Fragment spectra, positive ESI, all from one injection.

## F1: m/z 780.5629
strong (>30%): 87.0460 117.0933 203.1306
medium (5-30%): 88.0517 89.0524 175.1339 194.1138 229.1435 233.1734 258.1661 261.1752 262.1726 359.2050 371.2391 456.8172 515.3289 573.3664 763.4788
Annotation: By mass alone: 117.0933 C6H13O2+, 87.0460 C4H7O2+. No confident formula. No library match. RT = 9.4 min

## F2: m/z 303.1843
strong (>30%): 180.0831 [C13H10N+] 198.1137 212.1291
medium (5-30%): 81.0561 93.0598 106.0656 [C7H8N+] 121.0666 145.0863 166.0685 171.1094 182.0950 183.1010 186.1058 194.0941 196.0984 197.1094 [C13H13N2+] 211.1249 [C14H15N2+] 301.1654
Annotation: Tentative composition C21H23N2+. Class: Benzene and substituted derivatives. Estimated probability 0.61. RT = 8.1 min

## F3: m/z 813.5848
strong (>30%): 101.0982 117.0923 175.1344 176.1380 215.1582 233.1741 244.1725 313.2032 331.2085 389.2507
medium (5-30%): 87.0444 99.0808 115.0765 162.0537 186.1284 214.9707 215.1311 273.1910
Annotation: By mass alone: 101.0982 C6H13O+, 87.0444 C4H7O2+. No confident formula. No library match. RT = 9.4 min

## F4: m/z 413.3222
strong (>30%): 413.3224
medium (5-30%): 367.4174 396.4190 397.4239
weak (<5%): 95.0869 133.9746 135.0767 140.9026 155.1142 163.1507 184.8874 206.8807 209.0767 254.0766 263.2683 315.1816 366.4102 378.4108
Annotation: By mass alone: 95.0869 C7H11+. No confident formula. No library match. RT = 8.5 min

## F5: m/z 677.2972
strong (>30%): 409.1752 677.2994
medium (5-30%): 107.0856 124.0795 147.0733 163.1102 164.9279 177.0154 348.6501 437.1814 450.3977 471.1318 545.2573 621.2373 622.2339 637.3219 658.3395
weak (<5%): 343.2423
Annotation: Losses from the precursor: C4H8 to 621.2373, C5H8O4 to 545.2573. No confident formula. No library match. RT = 8.1 min

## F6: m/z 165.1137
strong (>30%): 100.9561 107.0602 [C6H7N2+] 124.0868 [C6H10N3+]
medium (5-30%): 83.0585 99.9471 105.0424 106.0124 109.0840 118.9705 123.0939 [C7H11N2+] 125.0871 126.9659 146.0722 148.0876 [C8H10N3+] 148.9646 150.9608 162.9477 163.1017
Annotation: Tentative composition C8H13N4+. Estimated probability 0.80. RT = 10.0 min

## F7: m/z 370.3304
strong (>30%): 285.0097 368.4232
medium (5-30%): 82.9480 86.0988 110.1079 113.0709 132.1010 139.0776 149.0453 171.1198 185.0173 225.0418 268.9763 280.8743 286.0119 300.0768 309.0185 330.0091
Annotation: Tentative composition C22H44NO3+. A better scan would help confirm this. Some main peaks are unassigned, so the spectrum may be mixed. RT = 8.6 min

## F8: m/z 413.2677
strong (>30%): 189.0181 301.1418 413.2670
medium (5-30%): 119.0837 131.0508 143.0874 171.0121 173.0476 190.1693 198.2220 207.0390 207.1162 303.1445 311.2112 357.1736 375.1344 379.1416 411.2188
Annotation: [M+Na]+ of C24H38O4; a weak lead is Dioctyl Phthalate, CCCCCCCCOC(=O)c1ccccc1C(=O)OCCCCCCCC or something close to it. RT = 9.0 min

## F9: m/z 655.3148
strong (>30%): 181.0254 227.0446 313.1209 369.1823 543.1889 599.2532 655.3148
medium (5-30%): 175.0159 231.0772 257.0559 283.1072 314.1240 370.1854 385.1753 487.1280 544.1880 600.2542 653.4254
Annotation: Losses from the precursor: C4H8 to 599.2532. No confident formula. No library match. RT = 8.1 min

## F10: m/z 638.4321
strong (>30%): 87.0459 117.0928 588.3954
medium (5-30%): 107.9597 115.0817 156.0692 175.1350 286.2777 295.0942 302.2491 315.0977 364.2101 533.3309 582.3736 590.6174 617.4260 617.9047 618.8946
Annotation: Losses from the precursor: C4H8 to 582.3736. By mass alone: 87.0459 C4H7O2+. No confident formula. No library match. RT = 8.9 min

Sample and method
Instrument: maxis
Preparation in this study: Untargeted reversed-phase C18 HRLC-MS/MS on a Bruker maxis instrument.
Run details: run type: medium control; medium: RPMI
Study: UCSD U01 iARM Preliminary Metabolomics Untargeted RP-C18
Accession: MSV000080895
